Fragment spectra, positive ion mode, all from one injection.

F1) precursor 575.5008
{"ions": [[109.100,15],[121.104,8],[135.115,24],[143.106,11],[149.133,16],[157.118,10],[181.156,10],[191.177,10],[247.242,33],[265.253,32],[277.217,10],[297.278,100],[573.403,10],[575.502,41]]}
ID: C35H68NaO4+; most likely C35H68O4 as [M+Na]+. No structure assigned. Likely class: Fatty Acyls. This scan alone may not settle the call. Elutes at 11.2 min.
Ranked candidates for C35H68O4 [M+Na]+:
  3-hexadecanoyloxypropyl hexadecanoate, CCCCCCCCCCCCCCCC(=O)OCCCOC(=O)CCCCCCCCCCCCCCC 0.05
  2-hexadecanoyloxypropyl hexadecanoate, CCCCCCCCCCCCCCCC(=O)OCC(C)OC(=O)CCCCCCCCCCCCCCC 0.03
  methyl 18-hexadecanoyloxyoctadecanoate, CCCCCCCCCCCCCCCC(=O)OCCCCCCCCCCCCCCCCCC(=O)OC 0.03
  none of these 0.89
Peak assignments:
  m/z 143.106 C8H15O2+
  m/z 149.133 C11H17+
  m/z 181.156 C10H22NaO+
  m/z 247.242 C18H31+
  m/z 265.253 C18H33O+
  m/z 277.217 C18H29O2+
  m/z 297.278 C19H37O2+
  m/z 575.502 C35H68NaO4+ precursor

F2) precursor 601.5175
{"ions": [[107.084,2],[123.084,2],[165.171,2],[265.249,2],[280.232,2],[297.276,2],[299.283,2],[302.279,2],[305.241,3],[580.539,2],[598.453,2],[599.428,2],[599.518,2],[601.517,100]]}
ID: Tentative composition C37H70NaO4+. This ion alone may not settle the call. Elutes at 11.3 min.

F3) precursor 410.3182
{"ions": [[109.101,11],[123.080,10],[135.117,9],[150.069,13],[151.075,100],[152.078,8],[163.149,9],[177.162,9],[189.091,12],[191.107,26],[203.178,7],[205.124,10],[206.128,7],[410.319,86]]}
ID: Tentative formulas, best first: C24H45NO2P+ (62% of fragment height). Fragments with one fitting formula: 135.117 C10H15+, 123.080 C8H11O+, 109.101 C8H13+. Elutes at 11.3 min.

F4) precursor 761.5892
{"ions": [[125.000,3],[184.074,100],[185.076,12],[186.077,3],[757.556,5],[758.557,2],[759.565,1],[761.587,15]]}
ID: Probably PC 34:1, C42H82NO8P, as [M+H]+. What was isolated is the M+1 isotope of that ion. Elutes at 11.3 min.

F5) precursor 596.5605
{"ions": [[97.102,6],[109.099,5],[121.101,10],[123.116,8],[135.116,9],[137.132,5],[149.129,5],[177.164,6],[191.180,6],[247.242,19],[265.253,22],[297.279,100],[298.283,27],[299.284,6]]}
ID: C37H74NO4+; most likely C37H70O4 as [M+NH4]+. No structure assigned. Elutes at 11.3 min.
Peak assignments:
  m/z 121.101 C9H13+
  m/z 123.116 C9H15+
  m/z 135.116 C10H15+
  m/z 137.132 C10H17+
  m/z 177.164 C13H21+
  m/z 191.180 C14H23+
  m/z 247.242 C18H31+
  m/z 265.253 C18H33O+
  m/z 297.279 C19H37O2+

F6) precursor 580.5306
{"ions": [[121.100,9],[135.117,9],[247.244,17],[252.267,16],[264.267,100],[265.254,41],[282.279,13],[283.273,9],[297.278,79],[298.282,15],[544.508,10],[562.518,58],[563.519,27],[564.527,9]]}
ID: C36H70NO4+; most likely C36H69NO4 as [M+H]+. No structure assigned. Elutes at 11.5 min.
Peak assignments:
  m/z 135.117 C10H15+
  m/z 252.267 C17H34N+
  m/z 264.267 C18H34N+
  m/z 282.279 C18H36NO+
  m/z 297.278 C19H37O2+
  m/z 544.508 C36H66NO2+ loss of 2 H2O
  m/z 562.518 C36H68NO3+ loss of H2O

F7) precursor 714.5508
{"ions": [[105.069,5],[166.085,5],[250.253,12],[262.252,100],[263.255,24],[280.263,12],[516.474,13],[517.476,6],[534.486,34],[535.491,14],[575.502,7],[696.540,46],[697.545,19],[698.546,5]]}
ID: Tentatively the lipid HexCer 34:2;O3 (C40H75NO9, [M+H]+). Elutes at 11.5 min.
Peak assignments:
  m/z 166.085 C9H12NO2+
  m/z 250.253 C17H32N+
  m/z 262.252 C18H32N+
  m/z 280.263 C18H34NO+
  m/z 534.486 C34H64NO3+
  m/z 575.502 C37H67O4+
  m/z 696.540 C40H74NO8+ loss of H2O

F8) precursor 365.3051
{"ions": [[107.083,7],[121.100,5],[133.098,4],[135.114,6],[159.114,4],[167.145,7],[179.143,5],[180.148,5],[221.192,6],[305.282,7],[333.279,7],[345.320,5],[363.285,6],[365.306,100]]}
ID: Ion formula C23H41O3+; adduct and structure open. Elutes at 11.6 min.

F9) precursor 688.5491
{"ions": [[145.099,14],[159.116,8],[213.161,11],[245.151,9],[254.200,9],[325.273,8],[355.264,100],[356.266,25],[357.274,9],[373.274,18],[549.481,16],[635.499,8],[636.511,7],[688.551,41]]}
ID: Ion formula C42H74NO6+; adduct and structure open. This scan alone may not settle the call. Elutes at 11.7 min.

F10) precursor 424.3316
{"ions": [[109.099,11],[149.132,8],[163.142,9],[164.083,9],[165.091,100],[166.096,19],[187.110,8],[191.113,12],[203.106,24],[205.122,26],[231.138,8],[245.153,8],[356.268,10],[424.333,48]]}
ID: Neutral losses: C5H8 to 356.268. Fragments with one fitting formula: 149.132 C11H17+. Elutes at 11.7 min.

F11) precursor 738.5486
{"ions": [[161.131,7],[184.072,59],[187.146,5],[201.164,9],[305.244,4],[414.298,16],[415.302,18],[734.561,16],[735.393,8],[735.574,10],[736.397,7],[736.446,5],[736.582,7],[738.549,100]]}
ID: Tentative formulas, best first: C40H77NNaO9+ (59% of fragment height). Fragments with one fitting formula: 161.131 C12H17+. Elutes at 11.7 min.

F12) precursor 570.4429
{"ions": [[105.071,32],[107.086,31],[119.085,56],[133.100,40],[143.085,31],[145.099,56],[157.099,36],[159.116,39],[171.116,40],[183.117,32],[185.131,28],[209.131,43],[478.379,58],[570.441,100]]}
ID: Fragments with one fitting formula: 171.116 C13H15+, 159.116 C12H15+, 143.085 C11H11+, 119.085 C9H11+, 107.086 C8H11+. Elutes at 11.7 min.

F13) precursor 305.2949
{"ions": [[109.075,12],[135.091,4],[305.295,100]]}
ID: Tentative composition C20H37N2+. This scan alone may not settle the call. Elutes at 11.7 min.
Ranked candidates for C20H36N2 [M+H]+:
  4-N-tetradecylbenzene-1,4-diamine, CCCCCCCCCCCCCCNc1ccc(N)cc1 0.34
  none of these 0.66
Peak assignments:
  m/z 109.075 C6H9N2+
  m/z 135.091 C8H11N2+
  m/z 305.295 C20H37N2+ precursor

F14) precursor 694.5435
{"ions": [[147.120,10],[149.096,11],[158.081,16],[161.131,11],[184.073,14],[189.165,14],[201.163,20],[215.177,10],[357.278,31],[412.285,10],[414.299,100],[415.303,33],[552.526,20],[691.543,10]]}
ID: Tentative composition C44H72NO5+. This scan alone may not settle the call. Elutes at 11.9 min.
Peak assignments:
  m/z 149.096 C10H13O+
  m/z 158.081 C7H12NO3+
  m/z 184.073 C9H12O4+•
  m/z 201.163 C15H21+
  m/z 357.278 C24H37O2+
  m/z 412.285 C26H38NO3+
  m/z 414.299 C26H40NO3+
  m/z 552.526 C39H68O+•

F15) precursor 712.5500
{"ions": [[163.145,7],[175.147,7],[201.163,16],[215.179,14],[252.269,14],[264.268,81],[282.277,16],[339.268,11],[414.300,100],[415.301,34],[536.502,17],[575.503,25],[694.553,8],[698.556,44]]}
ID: C44H74NO6+; most likely C44H73NO6 as [M+H]+. No structure assigned. Elutes at 11.9 min.
Ranked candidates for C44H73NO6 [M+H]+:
  CCCCCC=CCC=CCCCCCCCC(=O)OC1CCC2(C)C(CCC3C2CC(O)C2(C)C(C(C)CCC(=O)NCC(=O)O)CCC32)C1 0.47
  CCCCCC=CCC=CCCCCCCCC(=O)OC1CCC2(C)C(C1)CC(O)C1C2CCC2(C)C(C(C)CCC(=O)NCC(=O)O)CCC12 (in silico) 0.05
  none of these 0.48
Peak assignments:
  m/z 175.147 C13H19+
  m/z 201.163 C15H21+
  m/z 215.179 C16H23+
  m/z 252.269 C17H34N+
  m/z 264.268 C18H34N+
  m/z 282.277 C18H36NO+
  m/z 339.268 C24H35O+
  m/z 414.300 C26H40NO3+
  m/z 536.502 C34H66NO3+
  m/z 575.503 C37H67O4+

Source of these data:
Source: Homo sapiens
Acquired on: maXis
Study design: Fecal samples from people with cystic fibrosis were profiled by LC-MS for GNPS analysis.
Run details: material: feces; clinical group: cystic fibrosis
Data set: CF Fecal study
Keywords: cystic fibrosis, fecal
Repository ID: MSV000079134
